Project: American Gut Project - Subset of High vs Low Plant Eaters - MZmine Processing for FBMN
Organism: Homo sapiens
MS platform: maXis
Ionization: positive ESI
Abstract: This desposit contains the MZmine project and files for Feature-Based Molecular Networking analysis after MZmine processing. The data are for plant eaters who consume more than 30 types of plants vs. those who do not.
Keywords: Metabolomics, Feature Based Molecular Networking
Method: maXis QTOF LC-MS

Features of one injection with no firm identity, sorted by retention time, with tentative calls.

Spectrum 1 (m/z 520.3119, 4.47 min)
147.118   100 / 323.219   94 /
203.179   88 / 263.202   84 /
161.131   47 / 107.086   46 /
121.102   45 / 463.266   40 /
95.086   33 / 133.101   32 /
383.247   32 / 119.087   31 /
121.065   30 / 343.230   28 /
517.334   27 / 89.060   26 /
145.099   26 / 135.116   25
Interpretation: Low-mass fragments fit 133.101 C10H13+, 121.065 C8H9O+, 95.086 C7H11+, 89.060 C4H9O2+. Often a marker: 89.060 (polyethylene glycol unit); isomers are possible.

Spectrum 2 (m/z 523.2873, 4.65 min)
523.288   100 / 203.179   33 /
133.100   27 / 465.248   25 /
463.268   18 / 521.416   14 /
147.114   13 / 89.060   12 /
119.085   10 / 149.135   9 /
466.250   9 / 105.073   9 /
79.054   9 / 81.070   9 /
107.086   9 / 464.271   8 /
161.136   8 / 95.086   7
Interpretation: Best ion formula, uncertain: C26H44NaO9+. (p = 0.61).
Fragment ions: 79.054 C6H7+; 81.070 C6H9+; 89.060 C4H9O2+; 95.086 C7H11+; 107.086 C8H11+; 119.085 C9H11+; 133.100 C10H13+; 203.179 C15H23+; 463.268 C24H40NaO7+ (loss of C2H4O2); 523.288 C26H44NaO9+ (precursor)

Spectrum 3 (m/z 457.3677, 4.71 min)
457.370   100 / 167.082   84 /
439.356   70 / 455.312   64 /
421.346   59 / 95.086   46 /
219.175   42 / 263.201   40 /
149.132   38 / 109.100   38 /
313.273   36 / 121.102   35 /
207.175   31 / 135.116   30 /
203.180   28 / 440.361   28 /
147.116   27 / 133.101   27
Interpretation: The ion is C30H49O3+. This scan alone may not settle the call. (p = 0.97).
Fragment ions: 95.086 C7H11+; 121.102 C9H13+; 133.101 C10H13+; 135.116 C10H15+; 147.116 C11H15+; 149.132 C11H17+; 203.180 C15H23+; 207.175 C14H23O+; 219.175 C15H23O+; 263.201 C17H27O2+ (loss of C13H22O); 313.273 C19H37O3+ (loss of C11H12); 421.346 C30H45O+ (loss of 2 H2O); 439.356 C30H47O2+ (loss of H2O); 457.370 C30H49O3+ (precursor)
Ranked candidates for C30H48O3 [M+H]+: Katonic acid, CC1(C(=O)O)CCC2(C)CCC3(C)C(=CCC4C5(C)CCC(O)C(C)(C)C5CCC43C)C2C1 0.07; Bryonolic acid, CC1(C(=O)O)CCC2(C)CCC3(C)C4=C(CCC3(C)C2C1)C1(C)CCC(O)C(C)(C)C1CC4 0.07; Trametenolic acid, CC(C)=CCCC(C(=O)O)C1CCC2(C)C3=C(CCC12C)C1(C)CCC(O)C(C)(C)C1CC3 0.03; something else 0.83
